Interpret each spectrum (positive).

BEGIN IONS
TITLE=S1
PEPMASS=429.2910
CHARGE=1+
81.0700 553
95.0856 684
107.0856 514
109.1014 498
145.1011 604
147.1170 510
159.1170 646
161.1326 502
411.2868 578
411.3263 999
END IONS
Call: By mass alone: 161.1326 C12H17+, 159.1170 C12H15+, 147.1170 C11H15+, 109.1014 C8H13+, 107.0856 C8H11+, 95.0856 C7H11+, 81.0700 C6H9+. RT = 277 s

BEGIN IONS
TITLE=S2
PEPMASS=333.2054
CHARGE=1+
95.0855 281 C7H11+
121.1012 286
165.0909 285 C10H13O2+ (loss of C10H16O2)
173.1177 276 C9H17O3+ (loss of C11H12O)
249.1848 506 C16H25O2+ (loss of C4H4O2)
281.2103 389
309.6690 558
310.1709 304
315.1955 272 C20H27O3+ (loss of H2O)
333.2034 999 C20H29O4+ precursor
END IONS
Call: Likely formula C20H28O4 ([M+H]+, ion C20H29O4+). This scan alone may not settle the call. Confidence 0.83. RT = 271 s

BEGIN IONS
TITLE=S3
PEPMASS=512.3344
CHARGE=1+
72.0446 32 C3H6NO+
81.0702 26 C6H9+
95.0857 37 C7H11+
109.1012 21 C8H13+
121.1012 23
149.0963 28 C10H13O+
180.1019 101 C10H14NO2+
347.1275 32
494.3262 27 C31H44NO4+ (loss of H2O)
512.3373 999 C31H46NO5+ precursor
END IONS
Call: Ion formula probably C31H46NO5+. Another ion of the same compound would help confirm this. Confidence 0.65. RT = 269 s

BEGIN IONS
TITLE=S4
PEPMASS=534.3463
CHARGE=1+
81.0701 182 C6H9+
95.0856 254 C7H11+
107.0854 179 C8H11+
109.1013 230 C8H13+
119.0854 177 C9H11+
365.3194 305
383.3308 999
384.3323 279
401.3416 431
436.3783 177 C27H50NO3+ (loss of H2O4S)
END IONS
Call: Likely formula C27H48O7S ([M+NH4]+, ion C27H52NO7S+). Likely class: Steroids and steroid derivatives. Confidence 0.85. RT = 277 s

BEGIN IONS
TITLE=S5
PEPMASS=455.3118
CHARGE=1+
95.0855 785 C7H11+
119.0855 506 C9H11+
121.1012 547
133.1011 474
140.0682 999
145.1012 469
159.1169 591 C12H15+
173.1326 508 C13H17+
175.1481 508 C13H19+
187.1481 551 C14H19+
END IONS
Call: Ion formula probably C29H43O4+. This scan alone may not settle the call. Confidence 0.85. RT = 279 s

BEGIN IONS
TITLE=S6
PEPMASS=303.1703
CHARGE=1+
81.0701 29
91.0542 25
95.0856 27
109.1013 27
124.0758 226 C7H10NO+ (loss of C10H13NO2)
138.0913 32
180.1020 999 C10H14NO2+ (loss of C7H9NO)
181.1056 111
256.1700 25
303.1684 32 C17H23N2O3+ precursor
END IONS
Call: Ion formula probably C17H23N2O3+. Confidence 0.53. RT = 267 s

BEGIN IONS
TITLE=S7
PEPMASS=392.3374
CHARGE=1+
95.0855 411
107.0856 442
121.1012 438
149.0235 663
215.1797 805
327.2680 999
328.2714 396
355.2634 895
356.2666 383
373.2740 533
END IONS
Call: By mass alone: 107.0856 C8H11+, 95.0855 C7H11+. RT = 264 s

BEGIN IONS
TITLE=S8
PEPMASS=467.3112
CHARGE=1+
95.0856 466 C7H11+
107.0857 327 C8H11+
145.1012 341
147.1168 321 C11H15+
159.1170 370 C12H15+
343.1655 737
344.1732 617
397.3098 360 C27H41O2+ (loss of C3H2O2)
413.3053 999 C27H41O3+ (loss of C3H2O)
414.3081 417
END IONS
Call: Ion formula probably C30H43O4+. Confidence 0.78. RT = 265 s

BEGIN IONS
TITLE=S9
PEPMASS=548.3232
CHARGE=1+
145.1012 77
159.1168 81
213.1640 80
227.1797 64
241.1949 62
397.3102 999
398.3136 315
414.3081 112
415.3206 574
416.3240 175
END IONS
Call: Likely formula C27H46O8S ([M+NH4]+, ion C27H50NO8S+). RT = 263 s

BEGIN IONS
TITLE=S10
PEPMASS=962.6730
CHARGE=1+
159.1170 306 C12H15+
161.1323 368 C12H17+
173.1328 481 C13H17+
175.1485 303 C13H19+
357.2783 281 C24H37O2+
409.3093 449 C28H41O2+
427.3208 999 C28H43O3+
437.3040 272 C29H41O3+
455.3140 588 C29H43O4+
473.3263 786 C29H45O5+
END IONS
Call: Ion formula probably C58H92NO10+. Another ion of the same compound would help confirm this. Confidence 0.67. RT = 263 s

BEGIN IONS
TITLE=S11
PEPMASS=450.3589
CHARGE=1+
81.0700 89 C6H9+
95.0855 92 C7H11+
107.0855 93 C8H11+
145.1011 118
159.1170 121 C12H15+
213.1639 121 C16H21+
397.3102 999 C27H41O2+ (loss of 2 H2O + NH3)
398.3136 344
415.3206 411 C27H43O3+ (loss of H2O + NH3)
416.3239 139
END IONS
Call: Likely formula C27H44O4 ([M+NH4]+, ion C27H48NO4+). Likely class: Steroids and steroid derivatives. Confidence 0.90. RT = 262 s.
Possible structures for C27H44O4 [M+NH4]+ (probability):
- 3beta,7alpha-Dihydroxy-5-cholestenoate, CC(CCCC(C)C1CCC2C3C(O)C=C4CC(O)CCC4(C)C3CCC12C)C(=O)O 0.17
- CC(CCCC(C)C1CCC2C3=CCC4CC(O)CCC4(C)C3CC(O)C21C)C(=O)O (in silico) 0.03
- other 0.80

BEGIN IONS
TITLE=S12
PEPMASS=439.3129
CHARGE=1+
81.0701 572 C6H9+
95.0856 999 C7H11+
107.0857 579 C8H11+
109.1013 598 C8H13+
119.0854 559 C9H11+
121.1013 637
147.1169 530 C11H15+
173.1326 527 C13H17+
187.1485 524 C14H19+
201.1637 511 C15H21+
END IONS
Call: Ion formula probably C24H43N2O5+. This spectrum alone may not be enough to confirm it. Confidence 0.60. RT = 266 s

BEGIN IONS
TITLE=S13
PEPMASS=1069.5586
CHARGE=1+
85.0285 840 C4H5O2+
95.0855 345 C7H11+
109.1012 297 C8H13+
127.0390 559 C6H7O3+
141.0182 359 C6H5O4+
145.0496 971 C6H9O4+
201.1638 311 C15H21+
203.1795 311 C15H23+
423.3622 999 C30H47O+
424.3654 289
END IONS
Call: [M+H]+ of C54H84O21; probably Soyasaponin bg, CC1=C(O)C(=O)CC(OC2CC(C)(C)CC3C4=CCC5C6(C)CCC(OC7OC(C(=O)O)C(O)C(O)C7OC7OC(CO)C(O)C(O)C7OC7OC(C)C(O)C(O)C7O)C(C)(CO)C6CCC5(C)C4(C)CCC23C)O1 or a near isomer. Confidence 0.89. RT = 276 s.
Possible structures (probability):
- Soyasaponin bg, CC1=C(O)C(=O)CC(OC2CC(C)(C)CC3C4=CCC5C6(C)CCC(OC7OC(C(=O)O)C(O)C(O)C7OC7OC(CO)C(O)C(O)C7OC7OC(C)C(O)C(O)C7O)C(C)(CO)C6CCC5(C)C4(C)CCC23C)O1 as [M+H]+ 0.21
- Primulic acid, CC1OC(OC2C(OC3CCC4(C)C(CCC5(C)C4CC=C4C6CC(C)(C)CCC6(CO)C(O)CC45C)C3(C)C)OC(C(=O)O)C(OC3OC(COC4OC(CO)C(O)C(O)C4O)C(O)C(O)C3O)C2O)C(O)C(O)C1O as [M+H-2H2O]+ 0.03
- other 0.76

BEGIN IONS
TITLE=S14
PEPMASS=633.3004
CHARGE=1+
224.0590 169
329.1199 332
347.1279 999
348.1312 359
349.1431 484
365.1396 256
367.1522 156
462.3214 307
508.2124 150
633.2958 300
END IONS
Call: No annotation. RT = 268 s

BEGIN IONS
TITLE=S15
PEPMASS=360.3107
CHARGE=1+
67.0548 436 C5H7+
81.0700 999 C6H9+
95.0855 947 C7H11+
109.1012 700 C8H13+
121.1014 397
123.1167 366 C9H15+
135.1165 400 C10H15+
261.2211 361 C18H29O+ (loss of C2H13NO3)
279.2317 788 C18H31O2+ (loss of C2H11NO2)
297.2407 375 C18H33O3+ (loss of C2H9NO)
END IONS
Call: Likely formula C20H38O4 ([M+NH4]+, ion C20H42NO4+). Confidence 0.86. RT = 280 s

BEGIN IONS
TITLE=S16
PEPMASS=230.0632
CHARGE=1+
109.1014 14
158.0601 8 C10H8NO+ (loss of C3H4S)
169.0524 9
174.0373 8 C10H8NS+ (loss of C3H4O)
196.0924 11
197.0824 11
202.0322 118 C11H8NOS+ (loss of C2H4)
202.0686 9 C12H12NS+ (loss of CO)
203.0357 19
230.0635 999 C13H12NOS+ precursor
END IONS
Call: Likely formula C13H11NOS ([M+H]+, ion C13H12NOS+). Confidence 0.89. RT = 276 s.
Possible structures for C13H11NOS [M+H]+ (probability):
- CCN1C(=O)c2cccc3c(S)ccc1c23 (in silico) 0.13
- other 0.87

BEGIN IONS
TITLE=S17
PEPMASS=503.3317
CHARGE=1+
95.0856 922 C7H11+
107.0856 725 C8H11+
109.1012 702 C8H13+
119.0856 713 C9H11+
147.1167 735 C11H15+
159.1170 819 C12H15+
161.1327 725 C12H17+
173.1324 937 C13H17+
175.1481 999 C13H19+
187.1482 784 C14H19+
END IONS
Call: [M+H]+ of C30H46O6; a weak lead is ilexgeninA, CC1CCC2(C(=O)O)CCC3(C)C(=CCC4C5(C)CCC(O)C(C)(C(=O)O)C5CCC43C)C2C1(C)O or something close to it. Likely class: Prenol lipids. Confidence 0.54. RT = 270 s

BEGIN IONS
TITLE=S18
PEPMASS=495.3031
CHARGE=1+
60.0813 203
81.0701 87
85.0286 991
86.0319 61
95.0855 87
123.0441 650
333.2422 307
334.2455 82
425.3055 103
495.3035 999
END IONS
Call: By mass alone: 95.0855 C7H11+, 85.0286 C4H5O2+, 81.0701 C6H9+, 60.0813 C3H10N+. Commonly read as 85.0286 (the acylcarnitine marker), though other structures fit. RT = 274 s

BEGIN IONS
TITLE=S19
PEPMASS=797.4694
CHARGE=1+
85.0286 293 C4H5O2+
95.0856 408 C7H11+
109.1013 361 C8H13+
141.0182 999 C6H5O4+
163.0603 245 C6H11O5+
163.1483 221 C12H19+
189.1640 223 C14H21+
203.1796 448 C15H23+
423.3624 610 C30H47O+
441.3732 418 C30H49O2+
END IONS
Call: [M+H]+ of C42H68O14; a weak lead is Soyasaponin III, CC1(C)CC(O)C2(C)CCC3(C)C(=CCC4C5(C)CCC(OC6OC(C(=O)O)C(O)C(O)C6OC6OC(CO)C(O)C(O)C6O)C(C)(CO)C5CCC43C)C2C1 or something close to it. Confidence 0.52. RT = 266 s.
Possible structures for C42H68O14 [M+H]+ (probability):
- Soyasaponin III, CC1(C)CC(O)C2(C)CCC3(C)C(=CCC4C5(C)CCC(OC6OC(C(=O)O)C(O)C(O)C6OC6OC(CO)C(O)C(O)C6O)C(C)(CO)C5CCC43C)C2C1 0.29
- other 0.71

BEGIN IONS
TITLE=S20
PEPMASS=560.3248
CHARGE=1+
95.0854 95 C7H11+
107.0857 84 C8H11+
109.1010 98 C8H13+
180.1018 132 C10H14NO2+
269.1883 83 C19H25O+
409.3107 583 C25H45O2S+ (loss of C3H5NO6)
410.3132 202
427.3209 999 C25H47O3S+ (loss of C3H3NO5)
428.3240 343
480.3679 299 C28H50NO5+ (loss of SO3)
END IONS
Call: Ion formula probably C28H50NO8S+. Confidence 0.76. RT = 267 s

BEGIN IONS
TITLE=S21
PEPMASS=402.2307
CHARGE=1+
67.0546 204 C5H7+
81.0701 261 C6H9+
93.0699 164 C7H9+
95.0855 225 C7H11+
121.1012 336
126.0219 623 C2H8NO3S+
135.1168 243 C10H15+
277.2158 999 C18H29O2+ (loss of C2H7NO3S)
278.2191 221
402.2299 176 C20H36NO5S+ precursor
END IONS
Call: A weak lead: FA 18:3;O amide of taurine, C20H35NO5S, [M+H]+. Confidence 0.62. RT = 277 s

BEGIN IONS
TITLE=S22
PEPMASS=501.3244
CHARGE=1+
95.0855 688 C7H11+
119.0855 682 C9H11+
126.0220 884
147.1171 634 C11H15+
159.1170 870 C12H15+
175.1480 704 C13H19+
187.1482 874 C14H19+
199.1478 626 C15H19+
245.1537 663 C16H21O2+
466.2987 999
END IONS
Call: The ion is C30H45O6+. This scan alone may not settle the call. Confidence 0.94. RT = 275 s

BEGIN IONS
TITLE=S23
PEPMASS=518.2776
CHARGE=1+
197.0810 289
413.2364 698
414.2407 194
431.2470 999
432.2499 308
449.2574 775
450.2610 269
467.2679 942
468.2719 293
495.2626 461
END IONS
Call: Ranked ion formulas (unconfirmed): C25H44NO8S+ 0.15. RT = 273 s

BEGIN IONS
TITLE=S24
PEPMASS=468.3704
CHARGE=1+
81.0701 228 C6H9+
95.0856 246 C7H11+
107.0855 226 C8H11+
109.1013 225 C8H13+
121.1011 196
145.1013 215
147.1167 207 C11H15+
397.3105 535 C27H41O2+ (loss of H9NO3)
415.3214 999 C27H43O3+ (loss of 2 H2O + NH3)
416.3255 300
END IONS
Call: Likely trihydroxycholestanoic acid, CC(CCCC(C)C1CCC2C3C(O)CC4CC(O)CCC4(C)C3CC(O)C12C)C(=O)O (C27H46O5, [M+NH4]+). Likely class: Steroids and steroid derivatives. Confidence 0.75. RT = 278 s.
Possible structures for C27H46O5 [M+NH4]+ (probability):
- trihydroxycholestanoic acid, CC(CCCC(C)C1CCC2C3C(O)CC4CC(O)CCC4(C)C3CC(O)C12C)C(=O)O 0.75
- CC(CCCC(C)C1CC(O)C2C3C(O)CC4CC(O)CCC4(C)C3CCC12C)C(=O)O 0.03
- other 0.22

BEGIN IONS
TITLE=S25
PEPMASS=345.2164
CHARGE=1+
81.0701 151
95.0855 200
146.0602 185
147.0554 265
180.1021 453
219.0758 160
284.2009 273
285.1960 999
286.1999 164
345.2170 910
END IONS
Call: Ranked ion formulas (unconfirmed): C20H29N2O3+ 0.48. Precursor loses C2H4O2 to 285.1960. By mass alone: 95.0855 C7H11+, 81.0701 C6H9+. RT = 267 s

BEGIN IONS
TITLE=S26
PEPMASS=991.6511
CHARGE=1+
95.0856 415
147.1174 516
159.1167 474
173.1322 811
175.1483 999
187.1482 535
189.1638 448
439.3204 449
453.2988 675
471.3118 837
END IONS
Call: By mass alone: 173.1322 C13H17+, 159.1167 C12H15+, 147.1174 C11H15+, 95.0856 C7H11+. RT = 262 s

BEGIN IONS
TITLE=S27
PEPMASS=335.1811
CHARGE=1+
80.0497 378
81.0701 187 C6H9+
93.0697 130 C7H9+
95.0856 163 C7H11+
99.0806 138 C6H11O+
107.0855 117 C8H11+
109.1014 145 C8H13+
133.1012 109
180.1018 425
335.1821 999 C17H28NaO5+ precursor
END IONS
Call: Likely formula C17H28O5 ([M+Na]+, ion C17H28NaO5+). This scan alone may not settle the call. Confidence 0.71. RT = 264 s

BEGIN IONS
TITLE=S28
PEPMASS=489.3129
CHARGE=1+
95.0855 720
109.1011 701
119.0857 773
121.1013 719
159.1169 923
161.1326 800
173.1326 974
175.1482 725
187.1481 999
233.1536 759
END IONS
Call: Ranked ion formulas (unconfirmed): C29H46O4P+ 0.18. By mass alone: 173.1326 C13H17+, 161.1326 C12H17+, 159.1169 C12H15+, 119.0857 C9H11+, 109.1011 C8H13+, 95.0855 C7H11+. RT = 271 s

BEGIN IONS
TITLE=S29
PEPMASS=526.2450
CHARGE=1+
81.0701 63 C6H9+
95.0857 63 C7H11+
107.0857 45 C8H11+
123.1170 65 C9H15+
126.0219 120 C2H8NO3S+
151.0754 53 C9H11O2+
197.0809 999 C10H13O4+
198.0843 110
231.1016 45 C14H15O3+
237.1123 58 C13H17O4+
END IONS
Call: Ion formula probably C26H40NO8S+. This scan alone may not settle the call. Confidence 0.68. RT = 273 s.
Possible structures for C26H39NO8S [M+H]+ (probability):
- COc1c(O)c(C)c(CC=C(C)CCC=C(C)CCC=C(C)C(=O)NCCS(=O)(=O)O)c(O)c1OC (in silico) 0.10
- other 0.90

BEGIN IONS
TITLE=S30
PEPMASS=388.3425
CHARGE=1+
74.0967 999
81.0700 405 C6H9+
95.0856 423 C7H11+
107.0855 218 C8H11+
109.1013 365 C8H13+
126.0219 581
147.1171 220 C11H15+
159.1170 225 C12H15+
353.2450 409
371.2581 494
END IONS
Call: Ion formula probably C22H46NO4+. This scan alone may not settle the call. Confidence 0.80. RT = 279 s

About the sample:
Source: Mus musculus
Acquired on: Q Exactive
Study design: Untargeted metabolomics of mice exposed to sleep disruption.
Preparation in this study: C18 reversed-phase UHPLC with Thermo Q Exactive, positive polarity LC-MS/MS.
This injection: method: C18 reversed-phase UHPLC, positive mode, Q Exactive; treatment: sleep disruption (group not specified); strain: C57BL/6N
Dataset: ONR MouseStudy
Keywords: Sleep disruption
